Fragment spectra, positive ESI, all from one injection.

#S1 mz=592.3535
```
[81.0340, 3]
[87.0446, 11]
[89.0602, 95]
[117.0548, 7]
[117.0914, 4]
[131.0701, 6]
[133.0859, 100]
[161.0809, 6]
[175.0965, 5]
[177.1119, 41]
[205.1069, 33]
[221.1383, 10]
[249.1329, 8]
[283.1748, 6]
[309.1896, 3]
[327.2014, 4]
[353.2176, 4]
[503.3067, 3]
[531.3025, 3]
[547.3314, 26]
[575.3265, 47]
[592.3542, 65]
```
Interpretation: By mass alone: 133.0859 C6H13O3+, 117.0548 C5H9O3+, 89.0602 C4H9O2+, 87.0446 C4H7O2+. Commonly read as 133.0859 (polyethylene glycol unit), 89.0602 (polyethylene glycol unit), though other structures fit. No formula scored well. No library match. tR 3.6 min.

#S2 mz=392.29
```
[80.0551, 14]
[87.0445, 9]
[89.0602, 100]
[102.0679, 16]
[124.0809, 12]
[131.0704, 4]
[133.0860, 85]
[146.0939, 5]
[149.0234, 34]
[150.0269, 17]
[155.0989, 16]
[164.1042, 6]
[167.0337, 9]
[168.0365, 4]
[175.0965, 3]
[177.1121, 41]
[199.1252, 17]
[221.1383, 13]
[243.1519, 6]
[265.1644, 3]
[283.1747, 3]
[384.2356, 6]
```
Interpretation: By mass alone: 133.0860 C6H13O3+, 89.0602 C4H9O2+, 87.0445 C4H7O2+. Commonly read as 133.0860 (polyethylene glycol unit), 89.0602 (polyethylene glycol unit), though other structures fit. No formula scored well. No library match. tR 3.6 min.

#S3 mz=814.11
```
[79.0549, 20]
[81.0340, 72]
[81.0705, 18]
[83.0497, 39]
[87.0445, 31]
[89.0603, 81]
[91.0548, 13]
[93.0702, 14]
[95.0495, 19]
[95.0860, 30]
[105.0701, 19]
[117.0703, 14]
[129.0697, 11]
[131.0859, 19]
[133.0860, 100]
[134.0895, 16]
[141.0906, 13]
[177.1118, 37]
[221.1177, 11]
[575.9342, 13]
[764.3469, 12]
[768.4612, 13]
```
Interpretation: By mass alone: 133.0860 C6H13O3+, 131.0859 C10H11+, 129.0697 C10H9+, 117.0703 C9H9+, 105.0701 C8H9+, 95.0860 C7H11+, 95.0495 C6H7O+, 93.0702 C7H9+, 91.0548 C7H7+, 89.0603 C4H9O2+, 87.0445 C4H7O2+, 83.0497 C5H7O+, 81.0705 C6H9+, 81.0340 C5H5O+, 79.0549 C6H7+. Commonly read as 133.0860 (polyethylene glycol unit), 89.0603 (polyethylene glycol unit), though other structures fit. No formula scored well. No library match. tR 3.7 min.

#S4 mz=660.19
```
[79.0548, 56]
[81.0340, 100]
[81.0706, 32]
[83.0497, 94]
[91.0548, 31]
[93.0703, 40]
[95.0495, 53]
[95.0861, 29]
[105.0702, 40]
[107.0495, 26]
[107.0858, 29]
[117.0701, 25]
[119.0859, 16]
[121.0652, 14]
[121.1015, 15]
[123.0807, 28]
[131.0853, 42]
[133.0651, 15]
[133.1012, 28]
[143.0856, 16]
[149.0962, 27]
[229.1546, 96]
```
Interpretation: By mass alone: 149.0962 C10H13O+, 143.0856 C11H11+, 133.1012 C10H13+, 131.0853 C10H11+, 123.0807 C8H11O+, 121.1015 C9H13+, 121.0652 C8H9O+, 119.0859 C9H11+, 117.0701 C9H9+, 107.0858 C8H11+, 107.0495 C7H7O+, 105.0702 C8H9+, 95.0861 C7H11+, 95.0495 C6H7O+, 93.0703 C7H9+, 91.0548 C7H7+, 83.0497 C5H7O+, 81.0706 C6H9+, 81.0340 C5H5O+, 79.0548 C6H7+. Commonly read as 91.0548 (benzyl or tropylium), though other structures fit. No formula scored well. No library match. tR 3.7 min.

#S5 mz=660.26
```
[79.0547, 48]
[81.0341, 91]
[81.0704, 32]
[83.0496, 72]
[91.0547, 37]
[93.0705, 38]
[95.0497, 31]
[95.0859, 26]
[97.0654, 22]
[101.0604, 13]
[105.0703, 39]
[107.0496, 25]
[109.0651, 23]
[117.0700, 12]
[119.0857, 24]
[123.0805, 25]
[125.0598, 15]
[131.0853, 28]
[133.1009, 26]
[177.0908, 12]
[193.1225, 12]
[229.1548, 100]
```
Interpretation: By mass alone: 133.1009 C10H13+, 131.0853 C10H11+, 125.0598 C7H9O2+, 123.0805 C8H11O+, 119.0857 C9H11+, 117.0700 C9H9+, 109.0651 C7H9O+, 107.0496 C7H7O+, 105.0703 C8H9+, 101.0604 C5H9O2+, 97.0654 C6H9O+, 95.0859 C7H11+, 95.0497 C6H7O+, 93.0705 C7H9+, 91.0547 C7H7+, 83.0496 C5H7O+, 81.0704 C6H9+, 81.0341 C5H5O+, 79.0547 C6H7+. Commonly read as 91.0547 (benzyl or tropylium), though other structures fit. No formula scored well. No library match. tR 3.7 min.

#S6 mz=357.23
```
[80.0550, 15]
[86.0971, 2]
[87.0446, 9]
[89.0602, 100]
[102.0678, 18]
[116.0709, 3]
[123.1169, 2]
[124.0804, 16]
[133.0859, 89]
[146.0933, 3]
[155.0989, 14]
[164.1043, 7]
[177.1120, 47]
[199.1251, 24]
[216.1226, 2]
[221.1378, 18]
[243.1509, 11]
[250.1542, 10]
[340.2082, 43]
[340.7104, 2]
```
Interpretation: By mass alone: 133.0859 C6H13O3+, 89.0602 C4H9O2+, 87.0446 C4H7O2+. Commonly read as 133.0859 (polyethylene glycol unit), 89.0602 (polyethylene glycol unit), though other structures fit. No formula scored well. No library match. tR 3.7 min.

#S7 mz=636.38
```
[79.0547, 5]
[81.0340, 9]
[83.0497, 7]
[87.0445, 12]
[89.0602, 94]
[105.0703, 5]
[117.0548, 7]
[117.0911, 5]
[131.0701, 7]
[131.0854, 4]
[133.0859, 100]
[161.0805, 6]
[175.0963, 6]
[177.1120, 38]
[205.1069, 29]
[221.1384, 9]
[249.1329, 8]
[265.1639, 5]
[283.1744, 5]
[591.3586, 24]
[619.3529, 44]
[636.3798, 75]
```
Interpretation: By mass alone: 133.0859 C6H13O3+, 131.0701 C6H11O3+, 117.0548 C5H9O3+, 105.0703 C8H9+, 89.0602 C4H9O2+, 87.0445 C4H7O2+, 83.0497 C5H7O+, 81.0340 C5H5O+. Commonly read as 133.0859 (polyethylene glycol unit), 89.0602 (polyethylene glycol unit), though other structures fit. No formula scored well. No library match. tR 3.7 min.

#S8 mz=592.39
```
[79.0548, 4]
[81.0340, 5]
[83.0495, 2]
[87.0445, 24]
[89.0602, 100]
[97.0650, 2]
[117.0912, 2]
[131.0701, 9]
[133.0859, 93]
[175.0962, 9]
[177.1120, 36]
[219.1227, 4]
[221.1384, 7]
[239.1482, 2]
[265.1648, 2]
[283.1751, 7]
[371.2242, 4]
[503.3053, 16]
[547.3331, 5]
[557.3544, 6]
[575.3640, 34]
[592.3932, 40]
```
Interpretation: By mass alone: 133.0859 C6H13O3+, 89.0602 C4H9O2+, 87.0445 C4H7O2+, 81.0340 C5H5O+. Commonly read as 133.0859 (polyethylene glycol unit), 89.0602 (polyethylene glycol unit), though other structures fit. No formula scored well. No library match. tR 3.8 min.

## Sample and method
Organism: Homo sapiens
MS platform: Q Exactive
Study design: Fecal samples from participants of a citizen-science gut microbiome project (American Gut and UK gut) were analysed by mass spectrometry.
Run details: method: Q Exactive; material: feces
Title: AMG SeedGrant
Tags: fecal, American gut, uk gut
